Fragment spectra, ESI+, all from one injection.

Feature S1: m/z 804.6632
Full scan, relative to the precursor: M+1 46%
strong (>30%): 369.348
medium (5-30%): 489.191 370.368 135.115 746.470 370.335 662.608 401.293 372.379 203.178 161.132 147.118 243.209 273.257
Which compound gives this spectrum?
The ion is C49H90NO7+. A better scan would help confirm this. tR 5.9 min. CE 20.

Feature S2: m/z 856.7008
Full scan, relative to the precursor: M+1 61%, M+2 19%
strong (>30%): 397.383 [C29H49+] 398.385
medium (5-30%): 135.117 175.147 [C13H19+] 147.119 161.126
weak (<5%): 189.160 215.177 395.363 161.136 147.108 399.381 184.073 149.135
Annotation?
[M+NH4]+ of C53H90O7: CCCCCC=CCC=CCCCCCCCC(=O)OCC1OC(OC2CCC3(C)C(=CCC4C3CCC3(C)C(C(C)CCC(CC)C(C)C)CCC43)C2)C(O)C(O)C1O, or an isomer much like it. Class: Steroids and steroid derivatives. A better scan would help confirm this. tR 5.9 min. CE 20.
Chance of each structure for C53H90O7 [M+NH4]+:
0.26 CCCCCC=CCC=CCCCCCCCC(=O)OCC1OC(OC2CCC3(C)C(=CCC4C3CCC3(C)C(C(C)CCC(CC)C(C)C)CCC43)C2)C(O)C(O)C1O
0.74 none of these

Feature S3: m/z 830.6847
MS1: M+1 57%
strong (>30%): 395.366 [C29H47+] 396.368
medium (5-30%): 297.260 [C22H33+] 175.146 201.159 147.115 401.294 161.130 243.212 [C18H27+] 189.157 109.101 [C8H13+] 127.042 139.142 271.246
What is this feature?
Tentatively CCCCCCCCCCCCCCCCC(=O)OCC1OC(OC2CCC3(C)C(=CCC4C3CCC3(C)C(C(C)C=CC(C)C(C)C)CCC43)C2)C(O)C(O)C1O or a related isomer (C51H88O7, [M+NH4]+). Class: Steroids and steroid derivatives. A better scan would help confirm this. tR 5.9 min. CE 20.
Chance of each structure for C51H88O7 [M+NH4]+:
0.30 16:0-Glc-Stigmasterol, CCCCCCCCCCCCCCCC(=O)OCC1OC(OC2CCC3(C)C(=CCC4C3CCC3(C)C(C(C)C=CC(CC)C(C)C)CCC43)C2)C(O)C(O)C1O
0.06 CCCCCCCCCCCCCCCCC(=O)OCC1OC(OC2CCC3(C)C(=CCC4C3CCC3(C)C(C(C)C=CC(C)C(C)C)CCC43)C2)C(O)C(O)C1O
0.64 none of these

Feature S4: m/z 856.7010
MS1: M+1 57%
strong (>30%): 397.383 [C29H49+] 398.385
medium (5-30%): 135.116 123.114 161.133 [C12H17+] 175.149 [C13H19+] 147.117 [C11H15+] 399.390
weak (<5%): 189.165 184.070 257.217 203.178 149.127 243.212
What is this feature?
[M+NH4]+ of C53H90O7: CCCCCC=CCC=CCCCCCCCC(=O)OCC1OC(OC2CCC3(C)C(=CCC4C3CCC3(C)C(C(C)CCC(CC)C(C)C)CCC43)C2)C(O)C(O)C1O, or an isomer much like it. Class: Steroids and steroid derivatives. A better scan would help confirm this. tR 6.0 min. CE 20.
Chance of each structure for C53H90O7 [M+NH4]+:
0.26 CCCCCC=CCC=CCCCCCCCC(=O)OCC1OC(OC2CCC3(C)C(=CCC4C3CCC3(C)C(C(C)CCC(CC)C(C)C)CCC43)C2)C(O)C(O)C1O
0.74 none of these

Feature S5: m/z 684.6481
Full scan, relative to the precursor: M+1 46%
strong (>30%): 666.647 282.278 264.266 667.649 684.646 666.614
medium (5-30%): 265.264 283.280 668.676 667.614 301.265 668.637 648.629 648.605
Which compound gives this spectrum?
The ion is C42H86NO5+. A better scan would help confirm this. tR 5.8 min. CE 20.

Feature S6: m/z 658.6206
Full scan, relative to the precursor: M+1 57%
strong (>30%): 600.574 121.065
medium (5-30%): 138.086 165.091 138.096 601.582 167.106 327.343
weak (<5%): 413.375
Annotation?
Formula candidates: C42H80N3O2+, score 0.40. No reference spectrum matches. tR 6.0 min. CE 20.

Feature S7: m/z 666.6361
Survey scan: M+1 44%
strong (>30%): 648.628 [C42H82NO3+] 649.636 666.638 [C42H84NO4+ (precursor)] 262.252 [C18H32N+]
medium (5-30%): 280.263 [C18H34NO+] 368.393 298.268 316.284 [C18H38NO3+] 298.282 630.604 631.624 123.107 650.597
weak (<5%): 369.395
Which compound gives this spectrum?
Tentatively the lipid Cer 42:1;O3 (C42H83NO4, [M+H]+). tR 5.9 min. CE 20.

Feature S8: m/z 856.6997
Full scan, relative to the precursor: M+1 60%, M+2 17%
strong (>30%): 397.382 [C29H49+] 398.383
medium (5-30%): 161.129
weak (<5%): 215.182 175.148 [C13H19+] 399.389 135.120 147.119 203.177 189.162 135.112 149.130 371.260 184.073
Which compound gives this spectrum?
[M+NH4]+ of C53H90O7: CCCCCC=CCC=CCCCCCCCC(=O)OCC1OC(OC2CCC3(C)C(=CCC4C3CCC3(C)C(C(C)CCC(CC)C(C)C)CCC43)C2)C(O)C(O)C1O, or an isomer much like it. Class: Steroids and steroid derivatives. A better scan would help confirm this. tR 5.9 min. CE 20.
Chance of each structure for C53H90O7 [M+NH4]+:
0.26 CCCCCC=CCC=CCCCCCCCC(=O)OCC1OC(OC2CCC3(C)C(=CCC4C3CCC3(C)C(C(C)CCC(CC)C(C)C)CCC43)C2)C(O)C(O)C1O
0.74 none of these

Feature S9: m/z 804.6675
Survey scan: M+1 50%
strong (>30%): 369.349 [C27H45+]
medium (5-30%): 370.348 [C26H44N+] 370.368 [C23H48NO2+] 401.282 [C29H37O+] 147.114 233.226 [C17H29+]
weak (<5%): 287.276 [C21H35+] 247.241 [C18H31+] 135.116 189.167 150.137 662.635 770.603 257.226
What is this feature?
Tentative composition C49H90NO7+. Class: Steroids and steroid derivatives. tR 5.8 min. CE 20.

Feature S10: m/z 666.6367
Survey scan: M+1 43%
strong (>30%): 648.626 [C42H82NO3+] 649.640
medium (5-30%): 165.123 369.336 [C23H45O3+] 280.263 [C18H34NO+] 666.646 [C42H84NO4+ (precursor)] 262.260 368.387 [C24H50NO+] 280.275 316.283 [C18H38NO3+] 649.462 263.263 316.304 109.060
Identity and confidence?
C42H84NO4+; most likely C42H83NO4 as [M+H]+. No structure assigned. Class: Sphingolipids. tR 6.0 min. CE 20.

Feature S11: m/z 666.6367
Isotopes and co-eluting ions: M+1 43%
strong (>30%): 648.633 [C42H82NO3+] 298.273 [C18H36NO2+] 648.607 649.622
medium (5-30%): 649.647 366.316 280.256 262.254 [C18H32N+] 368.391 [C24H50NO+] 240.008 262.241 109.105 655.847 105.068
What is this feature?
C42H84NO4+; most likely C42H83NO4 as [M+H]+. No structure assigned. Class: Sphingolipids. tR 6.0 min. CE 20.

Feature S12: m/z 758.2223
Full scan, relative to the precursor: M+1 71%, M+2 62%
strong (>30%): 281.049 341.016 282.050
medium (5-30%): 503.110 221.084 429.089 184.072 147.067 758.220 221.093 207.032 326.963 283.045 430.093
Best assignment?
Reads as siloxane background ion. A better scan would help confirm this. tR 5.9 min. CE 20.

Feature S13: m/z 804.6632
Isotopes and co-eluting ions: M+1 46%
strong (>30%): 369.351 [C27H45+] 370.356 239.239
medium (5-30%): 370.370 [C23H48NO2+] 287.284 175.153 383.274 [C29H35+] 219.213 161.131 243.208 193.196 [C14H25+] 109.101 [C8H13+] 257.262
weak (<5%): 662.653
What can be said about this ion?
Likely BBGL-I, CCCCCCCCCCCCCCCC(=O)OCC1OC(OC2CCC3(C)C(=CCC4C3CCC3(C)C(C(C)CCCC(C)C)CCC43)C2)C(O)C(O)C1O or a close isomer (C49H86O7, [M+NH4]+). Class: Steroids and steroid derivatives. A better scan would help confirm this. tR 5.9 min. CE 20.
Chance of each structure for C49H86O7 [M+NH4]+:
0.32 BBGL-I, CCCCCCCCCCCCCCCC(=O)OCC1OC(OC2CCC3(C)C(=CCC4C3CCC3(C)C(C(C)CCCC(C)C)CCC43)C2)C(O)C(O)C1O
0.09 CCCCCCCCCCCCCCCC(=O)OC1(C2CCC3(C)C(=CCC4C3CCC3(C)C(C(C)CCCC(C)C)CCC43)C2)OC(CO)C(O)C(O)C1O
0.06 CCCCCCCCCCCCCCCC(=O)OC1C(OC2CCC3(C)C(=CCC4C3CCC3(C)C(C(C)CCCC(C)C)CCC43)C2)OC(CO)C(O)C1O
0.53 none of these

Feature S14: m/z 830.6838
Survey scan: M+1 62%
strong (>30%): 395.366 [C29H47+]
medium (5-30%): 297.254 396.370 401.263 175.152 255.214 396.349 [C24H46NO3+] 397.381 [C29H49+] 203.177 159.118 [C12H15+] 161.128 401.292 [C22H41O6+] 189.158 297.275
What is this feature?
C51H92NO7+; most likely C51H88O7 as [M+NH4]+. No structure assigned. A better scan would help confirm this. tR 5.9 min. CE 20.
Chance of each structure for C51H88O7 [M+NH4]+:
0.30 16:0-Glc-Stigmasterol, CCCCCCCCCCCCCCCC(=O)OCC1OC(OC2CCC3(C)C(=CCC4C3CCC3(C)C(C(C)C=CC(CC)C(C)C)CCC43)C2)C(O)C(O)C1O
0.10 Isofucosterol 3-O-[6-O-Hexadecanoyl-b-glucopyranoside], CC=C(CCC(C)C1CCC2C3CC=C4CC(OC5OC(COC(=O)CCCCCCCCCCCCCCC)C(O)C(O)C5O)CCC4(C)C3CCC12C)C(C)C
0.07 cholesteryl 6-O-oleoyl-glucoside, CCCCCCCCC=CCCCCCCCC(=O)OCC1OC(OC2CCC3(C)C(=CCC4C3CCC3(C)C(C(C)CCCC(C)C)CCC43)C2)C(O)C(O)C1O
0.04 C=C(C)C(CC)CCC(C)C1CCC2C3CC=C4CC(OC5OC(COC(=O)CCCCCCCCCCCCCCC)C(O)C(O)C5O)CCC4(C)C3CCC12C
0.03 CCCCCCCCCCCCCCCCC(=O)OCC1OC(OC2CCC3(C)C(=CCC4C3CCC3(C)C(C(C)C=CC(C)C(C)C)CCC43)C2)C(O)C(O)C1O
0.46 none of these

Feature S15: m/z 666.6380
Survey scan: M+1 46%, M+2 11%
strong (>30%): 648.624 [C42H82NO3+] 649.628 666.647 [C42H84NO4+ (precursor)]
medium (5-30%): 262.254 [C18H32N+] 298.272 [C18H36NO2+] 280.256 368.385 630.609 316.287 [C18H38NO3+] 263.238 [C18H31O+] 316.258 631.645
weak (<5%): 263.255 119.084
Annotation?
Likely the lipid Cer 42:1;O3 (C42H83NO4, [M+H]+). A better scan would help confirm this. tR 5.9 min. CE 20.

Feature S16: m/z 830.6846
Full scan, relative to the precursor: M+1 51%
strong (>30%): 688.629 [C44H82NO4+] 395.361 369.350 [C27H45+]
medium (5-30%): 689.630 396.365 401.288 [C22H41O6+] 284.237 [C20H30N+] 397.384 [C29H49+] 701.656 [C50H85O+] 370.346 [C26H44N+] 175.150 687.628 [C45H83O4+] 259.210 147.114
What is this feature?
Tentative composition C51H92NO7+. tR 6.0 min. CE 20.

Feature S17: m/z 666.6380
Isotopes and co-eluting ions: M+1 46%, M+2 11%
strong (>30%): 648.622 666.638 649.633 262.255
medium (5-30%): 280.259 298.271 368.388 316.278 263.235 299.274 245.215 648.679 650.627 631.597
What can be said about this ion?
The ion is C42H84NO4+. A better scan would help confirm this. tR 5.9 min. CE 20.

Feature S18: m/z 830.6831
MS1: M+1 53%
strong (>30%): 395.366 [C29H47+] 396.371
medium (5-30%): 297.253 161.132 [C12H17+] 401.287 159.120 257.225 [C19H29+] 255.211 [C19H27+] 147.119 175.148 [C13H19+] 297.263 311.267 148.118 203.180 [C15H23+]
Best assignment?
Tentatively 16:0-Glc-Stigmasterol, CCCCCCCCCCCCCCCC(=O)OCC1OC(OC2CCC3(C)C(=CCC4C3CCC3(C)C(C(C)C=CC(CC)C(C)C)CCC43)C2)C(O)C(O)C1O or a related isomer (C51H88O7, [M+NH4]+). Class: Steroids and steroid derivatives. tR 5.8 min. CE 20.
Chance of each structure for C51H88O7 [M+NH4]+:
0.53 16:0-Glc-Stigmasterol, CCCCCCCCCCCCCCCC(=O)OCC1OC(OC2CCC3(C)C(=CCC4C3CCC3(C)C(C(C)C=CC(CC)C(C)C)CCC43)C2)C(O)C(O)C1O
0.07 CCCCCCCCCCCCCCCCC(=O)OCC1OC(OC2CCC3(C)C(=CCC4C3CCC3(C)C(C(C)C=CC(C)C(C)C)CCC43)C2)C(O)C(O)C1O
0.40 none of these

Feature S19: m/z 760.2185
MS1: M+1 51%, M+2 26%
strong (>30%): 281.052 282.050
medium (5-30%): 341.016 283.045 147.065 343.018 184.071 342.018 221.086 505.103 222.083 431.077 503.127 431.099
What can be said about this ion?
Reads as siloxane background ion. tR 5.9 min. CE 20.

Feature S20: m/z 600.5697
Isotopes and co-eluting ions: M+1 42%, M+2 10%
strong (>30%): 121.064 [C8H9O+] 600.569 [C40H74NO2+ (precursor)] 138.091 [C8H12NO+]
medium (5-30%): 122.068
weak (<5%): 139.096
What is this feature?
Tentatively N-[2-(4-hydroxyphenyl)ethyl]dotriacontanamide, CCCCCCCCCCCCCCCCCCCCCCCCCCCCCCCC(=O)NCCc1ccc(O)cc1 or a related isomer (C40H73NO2, [M+H]+). tR 6.0 min. CE 20.
Chance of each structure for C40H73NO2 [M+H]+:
0.69 N-[2-(4-hydroxyphenyl)ethyl]dotriacontanamide, CCCCCCCCCCCCCCCCCCCCCCCCCCCCCCCC(=O)NCCc1ccc(O)cc1
0.31 none of these

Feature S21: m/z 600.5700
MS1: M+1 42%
strong (>30%): 121.065 [C8H9O+] 600.570 [C40H74NO2+ (precursor)] 138.091 [C8H12NO+]
medium (5-30%): 122.070
weak (<5%): 139.090 153.016
Identity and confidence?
Tentatively N-[2-(4-hydroxyphenyl)ethyl]dotriacontanamide, CCCCCCCCCCCCCCCCCCCCCCCCCCCCCCCC(=O)NCCc1ccc(O)cc1 or a related isomer (C40H73NO2, [M+H]+). tR 5.9 min. CE 20.
Chance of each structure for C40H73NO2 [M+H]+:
0.69 N-[2-(4-hydroxyphenyl)ethyl]dotriacontanamide, CCCCCCCCCCCCCCCCCCCCCCCCCCCCCCCC(=O)NCCc1ccc(O)cc1
0.31 none of these

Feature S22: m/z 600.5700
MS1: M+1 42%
strong (>30%): 121.065 [C8H9O+] 600.568 [C40H74NO2+ (precursor)] 138.090 [C8H12NO+]
medium (5-30%): 122.066
weak (<5%): 122.072 139.094 139.101 111.111
Best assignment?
Tentatively N-[2-(4-hydroxyphenyl)ethyl]dotriacontanamide, CCCCCCCCCCCCCCCCCCCCCCCCCCCCCCCC(=O)NCCc1ccc(O)cc1 or a related isomer (C40H73NO2, [M+H]+). Class: Phenols. tR 5.9 min. CE 20.
Chance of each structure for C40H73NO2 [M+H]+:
0.69 N-[2-(4-hydroxyphenyl)ethyl]dotriacontanamide, CCCCCCCCCCCCCCCCCCCCCCCCCCCCCCCC(=O)NCCc1ccc(O)cc1
0.31 none of these

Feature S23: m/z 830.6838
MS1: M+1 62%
strong (>30%): 395.367 [C29H47+] 396.374 [C29H48+•]
medium (5-30%): 396.351 297.266 401.291 [C22H41O6+] 257.225 [C19H29+] 173.140 369.347 159.115 402.297 243.209 397.397 161.130 397.364
Best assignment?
C51H92NO7+; most likely C51H88O7 as [M+NH4]+. No structure assigned. A better scan would help confirm this. tR 5.9 min. CE 20.
Chance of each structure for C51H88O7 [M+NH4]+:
0.17 16:0-Glc-Stigmasterol, CCCCCCCCCCCCCCCC(=O)OCC1OC(OC2CCC3(C)C(=CCC4C3CCC3(C)C(C(C)C=CC(CC)C(C)C)CCC43)C2)C(O)C(O)C1O
0.11 cholesteryl 6-O-oleoyl-glucoside, CCCCCCCCC=CCCCCCCCC(=O)OCC1OC(OC2CCC3(C)C(=CCC4C3CCC3(C)C(C(C)CCCC(C)C)CCC43)C2)C(O)C(O)C1O
0.08 Isofucosterol 3-O-[6-O-Hexadecanoyl-b-glucopyranoside], CC=C(CCC(C)C1CCC2C3CC=C4CC(OC5OC(COC(=O)CCCCCCCCCCCCCCC)C(O)C(O)C5O)CCC4(C)C3CCC12C)C(C)C
0.03 CCCCCCCCCCCCCCCCC(=O)OCC1OC(OC2CCC3(C)C(=CCC4C3CCC3(C)C(C(C)C=CC(C)C(C)C)CCC43)C2)C(O)C(O)C1O
0.61 none of these

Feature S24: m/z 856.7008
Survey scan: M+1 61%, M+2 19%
strong (>30%): 397.380 [C29H49+] 398.383
medium (5-30%): 161.130 135.118
weak (<5%): 175.146 147.119 243.212 [C18H27+] 184.074 203.181 215.183 257.230 425.284 395.369 407.285
What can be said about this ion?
[M+NH4]+ of C53H90O7: CCCCCC=CCC=CCCCCCCCC(=O)OCC1OC(OC2CCC3(C)C(=CCC4C3CCC3(C)C(C(C)CCC(CC)C(C)C)CCC43)C2)C(O)C(O)C1O, or an isomer much like it. A better scan would help confirm this. tR 5.9 min. CE 20.
Chance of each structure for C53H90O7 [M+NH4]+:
0.40 CCCCCC=CCC=CCCCCCCCC(=O)OCC1OC(OC2CCC3(C)C(=CCC4C3CCC3(C)C(C(C)CCC(CC)C(C)C)CCC43)C2)C(O)C(O)C1O
0.06 CCCCCCC=CCC=CCCCCCCC(=O)OCC1OC(OC2CCC3(C)C(=CCC4C3CCC3(C)C(C(C)CCC(CC)C(C)C)CCC43)C2)C(O)C(O)C1O
0.04 CCCCCC=CCC=CCCCCCCCC(=O)OC1C(O)C(CO)OC(OC2CCC3(C)C(=CCC4C3CCC3(C)C(C(C)CCC(CC)C(C)C)CCC43)C2)C1O
0.04 CCCCCCCCCC=CCCCCCCCC(=O)OCC1OC(OC2CCC3(C)C(=CCC4C3CCC3(C)C(C(C)C=CC(C)C(C)C)CCC43)C2)C(O)C(O)C1O
0.03 C=C(C)C(C=CC(C)C1CCC2C3CC=C4CC(OC5OC(COC(=O)CCCCCCCCCCCCCCCCC)C(O)C(O)C5O)CCC4(C)C3CCC12C)CC
0.43 none of these

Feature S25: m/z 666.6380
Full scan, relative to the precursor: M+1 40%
strong (>30%): 648.628 [C42H82NO3+] 649.625
medium (5-30%): 262.251 [C18H32N+] 280.258 649.657 298.280 630.623 [C42H80NO2+] 316.286 [C18H38NO3+] 368.387 [C24H50NO+] 298.265 650.635 280.273
weak (<5%): 281.273 119.088
What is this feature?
C42H84NO4+; most likely C42H83NO4 as [M+H]+. No structure assigned. A better scan would help confirm this. tR 5.9 min. CE 20.

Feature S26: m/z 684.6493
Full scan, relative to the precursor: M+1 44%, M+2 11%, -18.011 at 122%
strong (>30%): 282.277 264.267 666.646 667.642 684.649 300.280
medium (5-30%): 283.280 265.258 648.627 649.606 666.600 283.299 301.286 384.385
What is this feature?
The ion is C42H86NO5+. A better scan would help confirm this. tR 5.9 min. CE 20.

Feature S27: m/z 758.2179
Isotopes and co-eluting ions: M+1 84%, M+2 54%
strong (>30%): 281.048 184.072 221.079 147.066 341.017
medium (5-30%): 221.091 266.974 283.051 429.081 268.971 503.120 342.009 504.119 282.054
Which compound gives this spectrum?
Reads as siloxane background ion. A better scan would help confirm this. tR 5.9 min. CE 20.

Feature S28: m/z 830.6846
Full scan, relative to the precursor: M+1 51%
strong (>30%): 395.361 369.349 [C27H45+]
medium (5-30%): 396.377 [C29H48+•] 397.393 701.650 688.638 [C48H82NO+] 687.617 688.607 [C40H82NO7+] 147.112 161.133 [C12H17+] 396.354 297.257 [C22H33+] 191.148 401.290 [C22H41O6+]
Annotation?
Tentative composition C51H92NO7+. Class: Steroids and steroid derivatives. tR 5.9 min. CE 20.

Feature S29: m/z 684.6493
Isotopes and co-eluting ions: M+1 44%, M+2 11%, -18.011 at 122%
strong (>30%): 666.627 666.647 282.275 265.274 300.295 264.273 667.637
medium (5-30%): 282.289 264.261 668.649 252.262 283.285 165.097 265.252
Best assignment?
Tentative composition C42H86NO5+. Much of the strong signal is not assigned to this ion. tR 5.9 min. CE 20.

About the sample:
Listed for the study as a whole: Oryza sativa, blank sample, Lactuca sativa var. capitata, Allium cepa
MS platform: Waters Xevo G2 Q-Tof
Sample metadata: growth med: soil (promix and vermiculite); cultivar: Kujou futonegi; organism: Allium fistulosum; tissue: leaf, stem
Data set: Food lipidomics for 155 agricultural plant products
